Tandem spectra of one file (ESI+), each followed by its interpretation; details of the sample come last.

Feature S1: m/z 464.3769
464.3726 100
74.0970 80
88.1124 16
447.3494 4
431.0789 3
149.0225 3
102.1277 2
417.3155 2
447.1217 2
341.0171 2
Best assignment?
Best ion formula, uncertain: C28H50NO4+. Likely class: Steroids and steroid derivatives. Estimated probability 0.76. RT 11.0 min.
Peak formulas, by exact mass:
- 464.3726 C28H50NO4+ precursor
- 447.3494 C28H47O4+ (NH3 lost)
- 88.1124 C5H14N+
- 74.0970 C4H12N+

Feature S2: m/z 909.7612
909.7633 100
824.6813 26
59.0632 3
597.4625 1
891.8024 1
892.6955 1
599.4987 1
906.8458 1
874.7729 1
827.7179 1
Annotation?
Best ion formula, uncertain: C57H101N2O6+. This ion alone may not settle the call. Estimated probability 0.88. RT 9.8 min.
Peak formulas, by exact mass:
- 909.7633 C57H101N2O6+ precursor
- 824.6813 C52H90NO6+ (C5H11N lost)
- 597.4625 C37H61N2O4+

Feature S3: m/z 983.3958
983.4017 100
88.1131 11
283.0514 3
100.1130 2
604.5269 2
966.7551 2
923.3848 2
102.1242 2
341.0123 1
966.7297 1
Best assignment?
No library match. No confident formula. Fragments with one fitting formula: 100.1130 C6H14N+, 88.1131 C5H14N+. RT 10.4 min.

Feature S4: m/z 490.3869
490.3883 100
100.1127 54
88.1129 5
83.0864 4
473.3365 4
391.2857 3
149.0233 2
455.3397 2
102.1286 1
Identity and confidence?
C30H52NO4+; most likely C30H51NO4 as [M+H]+. No structure assigned. Estimated probability 0.87. RT 13.9 min.
Peak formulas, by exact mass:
- 490.3883 C30H52NO4+ precursor
- 391.2857 C24H39O4+ (C6H13N lost)
- 149.0233 C8H5O3+
- 100.1127 C6H14N+
- 88.1129 C5H14N+
- 83.0864 C6H11+

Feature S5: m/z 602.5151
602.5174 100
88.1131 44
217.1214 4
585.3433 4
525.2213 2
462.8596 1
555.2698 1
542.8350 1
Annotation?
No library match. Formula candidates: C38H68NO4+ (score 0.43, explains 55%). Fragments with one fitting formula: 88.1131 C5H14N+. RT 13.5 min.

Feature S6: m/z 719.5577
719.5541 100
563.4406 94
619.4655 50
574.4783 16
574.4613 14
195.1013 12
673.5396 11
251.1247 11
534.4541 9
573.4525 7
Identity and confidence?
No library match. Formula candidates: C42H75N2O7+ (score 0.09, explains 88%). RT 10.0 min.

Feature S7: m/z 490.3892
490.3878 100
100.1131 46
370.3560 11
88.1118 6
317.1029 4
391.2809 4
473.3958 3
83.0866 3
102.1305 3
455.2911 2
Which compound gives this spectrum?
C30H52NO4+; most likely C30H51NO4 as [M+H]+. No structure assigned. A better scan would help confirm this. Estimated probability 0.79. RT 11.2 min.
Peak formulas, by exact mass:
- 490.3878 C30H52NO4+ precursor
- 100.1131 C6H14N+
- 88.1118 C5H14N+
- 83.0866 C6H11+

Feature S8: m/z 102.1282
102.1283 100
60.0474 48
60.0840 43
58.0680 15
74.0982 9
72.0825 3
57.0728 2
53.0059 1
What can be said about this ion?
Best ion formula, uncertain: C6H16N+. Much of the strong signal is not assigned to this ion. RT 11.3 min.

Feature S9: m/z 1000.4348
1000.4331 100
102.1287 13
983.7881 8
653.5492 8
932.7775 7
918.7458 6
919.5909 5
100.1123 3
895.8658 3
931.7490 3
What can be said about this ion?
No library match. No confident formula. Fragments with one fitting formula: 102.1287 C6H16N+, 100.1123 C6H14N+. RT 10.5 min.

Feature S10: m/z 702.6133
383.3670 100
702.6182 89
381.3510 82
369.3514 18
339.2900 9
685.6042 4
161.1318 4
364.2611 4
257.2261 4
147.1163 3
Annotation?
[M+NH4]+ of C48H76O2; a weak lead is SE 28:1/20:5, CCC=CCC=CCC=CCC=CCC=CCCCC(=O)OC1CCC2(C)C(=CCC3C2CCC2(C)C(C(C)CCC(C)C(C)C)CCC32)C1 or something close to it. Likely class: Steroids and steroid derivatives. Estimated probability 0.55. RT 10.5 min.
Peak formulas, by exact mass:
- 702.6182 C48H80NO2+ precursor
- 383.3670 C28H47+
- 381.3510 C28H45+
- 369.3514 C27H45+
- 161.1318 C12H17+
Possible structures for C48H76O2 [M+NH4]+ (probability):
- SE 28:1/20:5, CCC=CCC=CCC=CCC=CCC=CCCCC(=O)OC1CCC2(C)C(=CCC3C2CCC2(C)C(C(C)CCC(C)C(C)C)CCC32)C1, p=0.55
- none of these, p=0.45

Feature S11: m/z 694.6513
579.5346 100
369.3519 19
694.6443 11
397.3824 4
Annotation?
Best ion formula, uncertain: C47H84NO2+. Likely class: Steroids and steroid derivatives. Estimated probability 0.78. RT 11.0 min.
Peak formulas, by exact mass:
- 694.6443 C47H84NO2+ precursor
- 579.5346 C40H69NO+•
- 369.3519 C27H45+

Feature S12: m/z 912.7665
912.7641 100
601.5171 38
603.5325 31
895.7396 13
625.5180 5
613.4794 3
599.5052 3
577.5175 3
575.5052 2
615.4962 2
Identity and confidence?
Best ion formula, uncertain: C57H102NO7+. RT 9.8 min.
Peak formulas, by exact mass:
- 912.7641 C57H102NO7+ precursor
- 895.7396 C57H99O7+ (NH3 lost)
- 625.5180 C41H69O4+
- 613.4794 C39H65O5+
- 603.5325 C39H71O4+
- 601.5171 C39H69O4+
- 599.5052 C39H67O4+
- 577.5175 C37H69O4+
- 575.5052 C37H67O4+

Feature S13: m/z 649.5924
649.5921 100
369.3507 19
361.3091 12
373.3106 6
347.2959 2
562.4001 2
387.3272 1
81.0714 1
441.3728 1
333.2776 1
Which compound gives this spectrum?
A weak lead: CE 18:2, C45H76O2, [M+H]+. Estimated probability 0.57. RT 10.7 min.
Peak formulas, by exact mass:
- 649.5921 C45H77O2+ precursor
- 441.3728 C30H49O2+
- 387.3272 C26H43O2+
- 373.3106 C25H41O2+
- 369.3507 C27H45+
- 361.3091 C24H41O2+
- 347.2959 C23H39O2+
- 333.2776 C22H37O2+

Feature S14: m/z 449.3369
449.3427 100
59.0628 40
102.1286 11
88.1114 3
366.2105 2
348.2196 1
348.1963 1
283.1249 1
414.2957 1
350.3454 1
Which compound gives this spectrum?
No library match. No confident formula. Fragments with one fitting formula: 102.1286 C6H16N+, 88.1114 C5H14N+. RT 11.3 min.

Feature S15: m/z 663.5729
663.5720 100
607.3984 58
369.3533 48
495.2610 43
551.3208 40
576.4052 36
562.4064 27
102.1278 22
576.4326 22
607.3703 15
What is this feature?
Best ion formula, uncertain: C45H75O3+. This ion alone may not settle the call. RT 10.0 min.

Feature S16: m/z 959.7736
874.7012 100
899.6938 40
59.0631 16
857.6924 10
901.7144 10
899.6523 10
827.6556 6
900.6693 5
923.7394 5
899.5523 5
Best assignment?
Best ion formula, uncertain: C61H103N2O6+. This ion alone may not settle the call. Estimated probability 0.71. RT 9.9 min.
Peak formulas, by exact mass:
- 901.7144 C58H95NO6+•
- 899.6938 C58H93NO6+•
- 857.6924 C59H89N2O2+
- 827.6556 C55H87O5+

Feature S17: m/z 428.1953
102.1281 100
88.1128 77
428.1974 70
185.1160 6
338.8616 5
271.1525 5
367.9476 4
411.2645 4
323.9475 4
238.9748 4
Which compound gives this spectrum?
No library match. No confident formula. Fragments with one fitting formula: 102.1281 C6H16N+, 88.1128 C5H14N+. RT 14.6 min.

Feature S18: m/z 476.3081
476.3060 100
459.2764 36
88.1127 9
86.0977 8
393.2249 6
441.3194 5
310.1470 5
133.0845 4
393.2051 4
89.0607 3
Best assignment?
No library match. No confident formula. Fragments with one fitting formula: 89.0607 C4H9O2+, 88.1127 C5H14N+. RT 14.1 min.

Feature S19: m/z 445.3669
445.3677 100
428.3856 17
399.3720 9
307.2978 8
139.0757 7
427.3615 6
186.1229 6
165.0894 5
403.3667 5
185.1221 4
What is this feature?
Best ion formula, uncertain: C29H49O3+. RT 10.2 min.

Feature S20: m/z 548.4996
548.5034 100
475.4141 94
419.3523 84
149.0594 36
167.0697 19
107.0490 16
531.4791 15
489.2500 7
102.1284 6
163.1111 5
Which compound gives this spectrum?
Likely Irganox 1076, CCCCCCCCCCCCCCCCCCOC(=O)CCc1cc(C(C)(C)C)c(O)c(C(C)(C)C)c1 or a close isomer (C35H62O3, [M+NH4]+). Likely class: Fatty Acyls. Estimated probability 0.87. RT 12.3 min.
Peak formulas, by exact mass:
- 548.5034 C35H66NO3+ precursor
- 531.4791 C35H63O3+ (NH3 lost)
- 475.4141 C31H55O3+ (C4H11N lost)
- 419.3523 C27H47O3+
- 167.0697 C9H11O3+
- 163.1111 C11H15O+
- 149.0594 C9H9O2+
- 107.0490 C7H7O+
Possible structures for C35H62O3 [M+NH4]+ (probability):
- Irganox 1076, CCCCCCCCCCCCCCCCCCOC(=O)CCc1cc(C(C)(C)C)c(O)c(C(C)(C)C)c1, p=0.43
- octadecyl 3-(2,3-ditert-butyl-4-hydroxyphenyl)propanoate, CCCCCCCCCCCCCCCCCCOC(=O)CCc1ccc(O)c(C(C)(C)C)c1C(C)(C)C, p=0.03
- none of these, p=0.54

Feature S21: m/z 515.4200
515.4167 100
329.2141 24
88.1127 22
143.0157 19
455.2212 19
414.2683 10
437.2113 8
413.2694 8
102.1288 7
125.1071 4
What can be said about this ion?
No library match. No confident formula. Fragments with one fitting formula: 125.1071 C7H13N2+, 102.1288 C6H16N+, 88.1127 C5H14N+. RT 14.4 min.

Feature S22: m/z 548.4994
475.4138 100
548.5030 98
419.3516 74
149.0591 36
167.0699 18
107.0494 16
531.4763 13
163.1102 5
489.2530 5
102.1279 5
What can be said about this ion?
Likely Irganox 1076, CCCCCCCCCCCCCCCCCCOC(=O)CCc1cc(C(C)(C)C)c(O)c(C(C)(C)C)c1 or a close isomer (C35H62O3, [M+NH4]+). Likely class: Fatty Acyls. Estimated probability 0.87. RT 12.7 min.
Peak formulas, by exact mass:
- 548.5030 C35H66NO3+ precursor
- 531.4763 C35H63O3+ (NH3 lost)
- 475.4138 C31H55O3+ (C4H11N lost)
- 419.3516 C27H47O3+
- 167.0699 C9H11O3+
- 149.0591 C9H9O2+
- 107.0494 C7H7O+
Possible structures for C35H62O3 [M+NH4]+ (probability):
- Irganox 1076, CCCCCCCCCCCCCCCCCCOC(=O)CCc1cc(C(C)(C)C)c(O)c(C(C)(C)C)c1, p=0.43
- octadecyl 3-(2,3-ditert-butyl-4-hydroxyphenyl)propanoate, CCCCCCCCCCCCCCCCCCOC(=O)CCc1ccc(O)c(C(C)(C)C)c1C(C)(C)C, p=0.03
- none of these, p=0.54

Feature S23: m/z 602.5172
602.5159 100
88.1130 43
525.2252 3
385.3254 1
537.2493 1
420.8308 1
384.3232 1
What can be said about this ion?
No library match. Formula candidates: C38H68NO4+ (score 0.10, explains 48%). Fragments with one fitting formula: 88.1130 C5H14N+. RT 11.6 min.

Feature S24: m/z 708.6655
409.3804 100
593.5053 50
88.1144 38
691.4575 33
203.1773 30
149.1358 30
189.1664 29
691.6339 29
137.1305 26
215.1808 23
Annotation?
[M+NH4]+ of C48H82O2; a weak lead is CCCCCCCCCC=CC=CCCCCCC(=O)OC1CCC2(C)C(=CCC3C2CCC2(C)C(C(C)CCC(CC)C(C)C)CCC32)C1 or something close to it. RT 10.1 min.

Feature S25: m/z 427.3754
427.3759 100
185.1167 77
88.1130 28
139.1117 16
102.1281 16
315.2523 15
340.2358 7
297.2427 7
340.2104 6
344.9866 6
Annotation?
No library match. No confident formula. Fragments with one fitting formula: 102.1281 C6H16N+, 88.1130 C5H14N+. RT 13.9 min.

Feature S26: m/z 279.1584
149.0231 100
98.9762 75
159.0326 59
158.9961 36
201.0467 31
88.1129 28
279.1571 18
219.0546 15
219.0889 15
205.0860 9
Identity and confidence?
Probably not a sample metabolite as such: calcium adduct ion, CaC10H27N2O4+. Estimated probability 0.73. RT 11.2 min.

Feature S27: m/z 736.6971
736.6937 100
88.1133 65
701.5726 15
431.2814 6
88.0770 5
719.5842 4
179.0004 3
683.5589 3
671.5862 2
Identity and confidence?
Ion formula C50H90NO2+; adduct and structure open. A better scan would help confirm this. RT 10.7 min.

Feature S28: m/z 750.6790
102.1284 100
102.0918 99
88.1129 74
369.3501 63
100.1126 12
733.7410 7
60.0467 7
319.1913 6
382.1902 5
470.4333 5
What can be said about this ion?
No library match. Formula candidates: C50H88NO3+ (score 0.44, explains 85%). Fragments with one fitting formula: 102.1284 C6H16N+, 100.1126 C6H14N+, 88.1129 C5H14N+. RT 10.7 min.

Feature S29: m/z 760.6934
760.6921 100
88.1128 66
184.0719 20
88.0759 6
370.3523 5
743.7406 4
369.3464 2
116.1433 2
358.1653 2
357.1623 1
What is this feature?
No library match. No confident formula. Fragments with one fitting formula: 88.1128 C5H14N+, 88.0759 C4H10NO+. RT 10.5 min.

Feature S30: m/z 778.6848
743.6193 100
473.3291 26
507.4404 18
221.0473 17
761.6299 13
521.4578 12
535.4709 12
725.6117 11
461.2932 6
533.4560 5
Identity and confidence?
Ion formula C48H92NO6+; adduct and structure open. RT 9.7 min.

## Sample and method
Source: Homo sapiens
Study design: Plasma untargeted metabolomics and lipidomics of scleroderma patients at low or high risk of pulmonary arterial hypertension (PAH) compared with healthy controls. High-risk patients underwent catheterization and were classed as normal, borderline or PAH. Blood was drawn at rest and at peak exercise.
This injection: material: plasma; treatment: rest; clinical group: healthy control; method: reversed-phase LC-MS, positive mode, QTOF
Project: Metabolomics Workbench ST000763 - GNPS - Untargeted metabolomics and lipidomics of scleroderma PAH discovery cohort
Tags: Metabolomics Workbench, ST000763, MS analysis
